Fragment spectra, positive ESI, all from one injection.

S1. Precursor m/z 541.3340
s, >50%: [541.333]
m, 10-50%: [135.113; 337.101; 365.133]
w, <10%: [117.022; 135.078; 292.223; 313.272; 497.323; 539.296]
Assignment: No annotation. Elutes at 441 s.

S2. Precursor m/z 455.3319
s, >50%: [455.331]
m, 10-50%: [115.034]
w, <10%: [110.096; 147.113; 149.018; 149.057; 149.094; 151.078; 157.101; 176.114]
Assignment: By mass alone: 110.096 C7H12N+. Elutes at 446 s.

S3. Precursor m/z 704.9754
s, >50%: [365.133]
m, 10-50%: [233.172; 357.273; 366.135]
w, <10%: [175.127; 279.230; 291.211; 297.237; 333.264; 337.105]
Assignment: Formula candidates: C18H21BrF2KN4O16+, score 1.00. Top candidate: [M+K]+ of C18H21BrF2N4O16. Elutes at 477 s.

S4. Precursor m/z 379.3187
s, >50%: [123.042 [C7H7O2+]]
m, 10-50%: [105.069 [C8H9+]; 111.037; 124.045; 159.115 [C12H15+]; 259.143]
w, <10%: [101.056; 209.122; 251.053; 319.166]
Assignment: Ion formula probably C24H43O3+. Elutes at 485 s.

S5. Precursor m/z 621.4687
s, >50%: [621.467 [C35H66NaO7+ (precursor)]]
m, 10-50%: [337.233]
w, <10%: [307.221 [C17H32NaO3+]; 309.229; 337.287; 338.237; 339.228; 355.206; 619.419]
Assignment: Ion formula probably C35H66NaO7+. Elutes at 511 s.

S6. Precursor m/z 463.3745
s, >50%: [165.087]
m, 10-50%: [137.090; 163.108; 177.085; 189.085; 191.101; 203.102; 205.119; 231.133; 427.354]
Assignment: Ion formula probably C29H51O4+. Much of the strong signal is not assigned to this ion. Elutes at 517 s.

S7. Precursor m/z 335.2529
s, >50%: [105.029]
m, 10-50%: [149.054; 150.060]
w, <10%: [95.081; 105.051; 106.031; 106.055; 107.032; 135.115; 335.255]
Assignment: By mass alone: 135.115 C10H15+, 107.032 C3H7O4+. Elutes at 520 s.

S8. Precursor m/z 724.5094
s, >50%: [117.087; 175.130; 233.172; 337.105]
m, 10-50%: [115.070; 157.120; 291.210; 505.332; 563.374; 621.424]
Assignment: Unknown. Elutes at 580 s.

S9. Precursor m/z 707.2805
s, >50%: [365.134]
m, 10-50%: [117.087; 366.136]
w, <10%: [99.076; 115.071; 133.081; 175.129; 191.124; 233.172 [C12H25O4+]; 505.319]
Assignment: Tentatively Di(propylene glycol) dibenzoate, CC(COCC(C)OC(=O)c1ccccc1)OC(=O)c1ccccc1 (C20H22O5, [2M+Na]+). This ion alone may not settle the call. Elutes at 585 s.

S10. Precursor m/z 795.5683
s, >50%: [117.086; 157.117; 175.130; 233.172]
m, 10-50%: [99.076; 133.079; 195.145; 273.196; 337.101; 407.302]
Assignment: Not annotated. Elutes at 585 s.

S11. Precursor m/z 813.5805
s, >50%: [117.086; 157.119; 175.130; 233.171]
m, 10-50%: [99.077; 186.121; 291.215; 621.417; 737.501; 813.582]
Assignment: No annotation. Elutes at 587 s.

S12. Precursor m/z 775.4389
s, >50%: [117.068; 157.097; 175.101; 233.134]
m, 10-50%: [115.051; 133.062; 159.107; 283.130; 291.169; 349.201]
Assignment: By mass alone: 117.068 C9H9+. Elutes at 631 s.

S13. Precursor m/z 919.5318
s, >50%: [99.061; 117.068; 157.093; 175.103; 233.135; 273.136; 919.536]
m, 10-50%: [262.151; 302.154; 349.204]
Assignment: By mass alone: 117.068 C9H9+. Elutes at 634 s.

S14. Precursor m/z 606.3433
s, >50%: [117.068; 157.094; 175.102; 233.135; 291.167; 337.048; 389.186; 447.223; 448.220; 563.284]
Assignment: By mass alone: 117.068 C9H9+. Elutes at 637 s.

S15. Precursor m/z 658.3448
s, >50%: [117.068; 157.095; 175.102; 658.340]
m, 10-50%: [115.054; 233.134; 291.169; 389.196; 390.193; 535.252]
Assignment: By mass alone: 117.068 C9H9+, 115.054 C9H7+. Elutes at 640 s.

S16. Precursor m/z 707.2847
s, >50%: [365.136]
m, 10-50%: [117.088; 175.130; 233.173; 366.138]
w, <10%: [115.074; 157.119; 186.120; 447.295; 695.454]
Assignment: Unassigned. Elutes at 688 s.

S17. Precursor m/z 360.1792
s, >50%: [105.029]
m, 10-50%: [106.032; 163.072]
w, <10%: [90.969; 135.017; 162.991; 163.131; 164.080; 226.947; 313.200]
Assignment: Ion formula probably C20H26NO5+. The call may need more than this one scan. Much of the strong signal is not assigned to this ion. Elutes at 759 s.

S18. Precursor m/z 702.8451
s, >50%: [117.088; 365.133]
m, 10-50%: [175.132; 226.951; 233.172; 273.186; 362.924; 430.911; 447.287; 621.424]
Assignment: Unassigned. Elutes at 770 s.

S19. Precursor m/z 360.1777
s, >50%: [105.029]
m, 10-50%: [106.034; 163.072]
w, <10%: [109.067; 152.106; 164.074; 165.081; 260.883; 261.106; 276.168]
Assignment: Ion formula probably C20H26NO5+. This scan alone may not settle the call. Much of the strong signal is not assigned to this ion. Elutes at 799 s.

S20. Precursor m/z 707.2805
s, >50%: [365.134]
m, 10-50%: [336.802; 366.134]
w, <10%: [318.131; 322.938; 337.114 [C22H18NaO2+]; 472.730; 539.557; 627.274; 627.552]
Assignment: [2M+Na]+ of C20H22O5; a weak lead is Di(propylene glycol) dibenzoate, CC(COCC(C)OC(=O)c1ccccc1)OC(=O)c1ccccc1 or something close to it. This ion alone may not settle the call. Elutes at 815 s.

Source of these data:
Source: Mus musculus
MS platform: maXis
Preparation in this study: Feces extracted overnight in 70:30 methanol-water, homogenized; C18 HPLC or UPLC with water-acetonitrile 0.1% formic acid gradient; Bruker maXis qTOF, positive-ion data-dependent MS/MS.
Run details: strain: C57BL/6NHsd; material: feces
Study: Letrozole Treated Mice Fecal Metabolome
